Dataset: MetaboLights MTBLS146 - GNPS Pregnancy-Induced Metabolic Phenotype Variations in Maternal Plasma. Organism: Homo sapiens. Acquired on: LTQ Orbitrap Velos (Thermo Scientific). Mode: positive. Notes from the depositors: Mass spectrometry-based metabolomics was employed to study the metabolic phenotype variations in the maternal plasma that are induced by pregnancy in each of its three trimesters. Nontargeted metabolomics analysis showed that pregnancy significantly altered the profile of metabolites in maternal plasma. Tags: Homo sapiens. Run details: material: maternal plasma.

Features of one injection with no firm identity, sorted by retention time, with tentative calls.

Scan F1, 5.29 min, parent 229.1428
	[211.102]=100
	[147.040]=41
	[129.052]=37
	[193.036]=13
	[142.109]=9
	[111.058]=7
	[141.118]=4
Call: Tentative composition C12H21O4+. This scan alone may not settle the call. Much of the strong signal is not assigned to this ion.

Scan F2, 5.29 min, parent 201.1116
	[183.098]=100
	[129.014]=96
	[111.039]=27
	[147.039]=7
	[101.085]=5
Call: Tentative composition C10H17O4+. This scan alone may not settle the call. Much of the strong signal is not assigned to this ion.

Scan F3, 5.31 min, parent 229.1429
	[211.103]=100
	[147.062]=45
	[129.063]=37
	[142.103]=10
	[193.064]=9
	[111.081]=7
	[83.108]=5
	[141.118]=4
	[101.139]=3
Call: Ion formula C12H21O4+; adduct and structure open. This scan alone may not settle the call. Much of the strong signal is not assigned to this ion.

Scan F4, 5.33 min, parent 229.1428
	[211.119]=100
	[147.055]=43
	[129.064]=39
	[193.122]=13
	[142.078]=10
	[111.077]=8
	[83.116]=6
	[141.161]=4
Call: Ion formula C12H21O4+; adduct and structure open. This scan alone may not settle the call. Much of the strong signal is not assigned to this ion.

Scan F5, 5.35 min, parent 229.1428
	[211.131]=100 (C12H19O3+ (loss of H2O))
	[147.052]=46
	[129.072]=39
	[193.104]=14
	[142.056]=9
	[111.058]=8
	[141.104]=4
Call: Tentative composition C12H21O4+. This scan alone may not settle the call. Estimated probability 0.83.

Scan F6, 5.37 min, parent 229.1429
	[211.134]=100 (C12H19O3+ (loss of H2O))
	[147.069]=47
	[129.053]=39
	[193.084]=11
	[142.086]=9
	[111.104]=8
	[83.089]=6
	[141.099]=5
Call: Tentative composition C12H21O4+. This scan alone may not settle the call. Estimated probability 0.83.

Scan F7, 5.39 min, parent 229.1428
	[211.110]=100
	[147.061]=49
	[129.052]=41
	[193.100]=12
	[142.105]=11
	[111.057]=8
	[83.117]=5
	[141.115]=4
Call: Tentative composition C12H21O4+. This scan alone may not settle the call. Much of the strong signal is not assigned to this ion.

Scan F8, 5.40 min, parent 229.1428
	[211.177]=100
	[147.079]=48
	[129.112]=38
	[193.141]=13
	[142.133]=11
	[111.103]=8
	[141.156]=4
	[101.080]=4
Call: Tentative composition C12H21O4+. This scan alone may not settle the call. Much of the strong signal is not assigned to this ion.

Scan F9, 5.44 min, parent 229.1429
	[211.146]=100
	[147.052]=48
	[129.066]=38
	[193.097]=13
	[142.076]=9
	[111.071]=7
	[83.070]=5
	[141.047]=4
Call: Tentative composition C12H21O4+. This scan alone may not settle the call. Much of the strong signal is not assigned to this ion.

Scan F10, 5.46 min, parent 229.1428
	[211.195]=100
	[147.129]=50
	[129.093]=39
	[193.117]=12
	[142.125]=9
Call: Tentative composition C12H21O4+. This scan alone may not settle the call. Much of the strong signal is not assigned to this ion.

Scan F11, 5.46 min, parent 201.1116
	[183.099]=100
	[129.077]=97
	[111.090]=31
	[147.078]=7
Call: Tentative composition C10H17O4+. This scan alone may not settle the call. Much of the strong signal is not assigned to this ion.

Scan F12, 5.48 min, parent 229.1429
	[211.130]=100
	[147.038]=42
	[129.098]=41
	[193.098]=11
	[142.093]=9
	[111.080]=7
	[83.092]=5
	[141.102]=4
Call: Ion formula C12H21O4+; adduct and structure open. This scan alone may not settle the call.

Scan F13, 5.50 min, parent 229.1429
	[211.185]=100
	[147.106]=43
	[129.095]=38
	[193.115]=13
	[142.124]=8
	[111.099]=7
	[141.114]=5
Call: Tentative composition C12H21O4+. This scan alone may not settle the call. Much of the strong signal is not assigned to this ion.

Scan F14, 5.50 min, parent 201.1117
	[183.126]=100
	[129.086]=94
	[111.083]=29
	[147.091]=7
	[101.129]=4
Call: Tentative composition C10H17O4+. This scan alone may not settle the call. Much of the strong signal is not assigned to this ion.

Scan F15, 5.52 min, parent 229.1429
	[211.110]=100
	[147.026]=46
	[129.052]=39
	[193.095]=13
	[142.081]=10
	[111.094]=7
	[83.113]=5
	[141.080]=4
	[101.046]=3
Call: Tentative composition C12H21O4+. This scan alone may not settle the call. Much of the strong signal is not assigned to this ion.

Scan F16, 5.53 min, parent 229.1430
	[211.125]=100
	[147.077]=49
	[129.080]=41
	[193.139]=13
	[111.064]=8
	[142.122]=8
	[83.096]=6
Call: Tentative composition C12H21O4+. This scan alone may not settle the call. Much of the strong signal is not assigned to this ion.

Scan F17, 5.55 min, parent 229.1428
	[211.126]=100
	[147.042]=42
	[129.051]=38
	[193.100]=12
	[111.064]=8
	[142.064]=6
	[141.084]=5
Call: Tentative composition C12H21O4+. This scan alone may not settle the call. Much of the strong signal is not assigned to this ion.

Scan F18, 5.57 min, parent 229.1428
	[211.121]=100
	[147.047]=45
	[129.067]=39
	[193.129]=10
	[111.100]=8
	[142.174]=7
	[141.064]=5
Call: Tentative composition C12H21O4+. This scan alone may not settle the call. Much of the strong signal is not assigned to this ion.

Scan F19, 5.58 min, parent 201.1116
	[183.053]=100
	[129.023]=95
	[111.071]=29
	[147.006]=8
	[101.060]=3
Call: Tentative composition C10H17O4+. This scan alone may not settle the call. Much of the strong signal is not assigned to this ion.

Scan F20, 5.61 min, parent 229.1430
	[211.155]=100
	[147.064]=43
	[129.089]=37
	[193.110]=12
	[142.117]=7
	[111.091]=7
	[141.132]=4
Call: Ion formula C12H21O4+; adduct and structure open. This scan alone may not settle the call. Much of the strong signal is not assigned to this ion.

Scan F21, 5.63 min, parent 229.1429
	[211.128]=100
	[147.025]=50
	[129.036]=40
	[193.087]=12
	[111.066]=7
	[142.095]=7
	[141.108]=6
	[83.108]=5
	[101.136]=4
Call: Tentative composition C12H21O4+. This scan alone may not settle the call. Much of the strong signal is not assigned to this ion.

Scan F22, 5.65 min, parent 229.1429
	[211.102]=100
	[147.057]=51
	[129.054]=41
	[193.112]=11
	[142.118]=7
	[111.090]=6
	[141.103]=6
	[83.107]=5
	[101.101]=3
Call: Tentative composition C12H21O4+. This scan alone may not settle the call. Much of the strong signal is not assigned to this ion.

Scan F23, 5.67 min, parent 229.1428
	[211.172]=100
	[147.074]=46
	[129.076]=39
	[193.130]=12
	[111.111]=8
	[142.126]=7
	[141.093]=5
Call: Ion formula C12H21O4+; adduct and structure open. This scan alone may not settle the call. Much of the strong signal is not assigned to this ion.

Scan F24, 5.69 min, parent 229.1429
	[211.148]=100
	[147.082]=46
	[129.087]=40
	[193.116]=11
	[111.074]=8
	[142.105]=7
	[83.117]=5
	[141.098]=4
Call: Tentative composition C12H21O4+. This scan alone may not settle the call. Much of the strong signal is not assigned to this ion.

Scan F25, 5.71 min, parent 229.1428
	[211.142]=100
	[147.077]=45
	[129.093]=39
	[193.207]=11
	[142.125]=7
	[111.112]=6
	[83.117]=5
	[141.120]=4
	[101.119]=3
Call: Tentative composition C12H21O4+. Much of the strong signal is not assigned to this ion.

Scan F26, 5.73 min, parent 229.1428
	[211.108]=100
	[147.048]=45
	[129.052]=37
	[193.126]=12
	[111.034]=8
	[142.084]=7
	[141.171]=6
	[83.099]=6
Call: Tentative composition C12H21O4+. This scan alone may not settle the call. Much of the strong signal is not assigned to this ion.

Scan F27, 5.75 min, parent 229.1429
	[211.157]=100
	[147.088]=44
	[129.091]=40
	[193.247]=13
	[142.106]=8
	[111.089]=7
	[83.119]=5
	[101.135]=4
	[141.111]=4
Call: Tentative composition C12H21O4+. This scan alone may not settle the call. Much of the strong signal is not assigned to this ion.

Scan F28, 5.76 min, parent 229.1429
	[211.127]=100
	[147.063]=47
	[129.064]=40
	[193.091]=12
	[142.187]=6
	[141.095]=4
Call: Tentative composition C12H21O4+. This scan alone may not settle the call. Much of the strong signal is not assigned to this ion.

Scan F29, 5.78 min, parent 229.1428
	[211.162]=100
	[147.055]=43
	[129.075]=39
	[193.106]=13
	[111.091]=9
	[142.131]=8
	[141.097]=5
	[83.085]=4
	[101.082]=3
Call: Ion formula C12H21O4+; adduct and structure open. This scan alone may not settle the call. Much of the strong signal is not assigned to this ion.
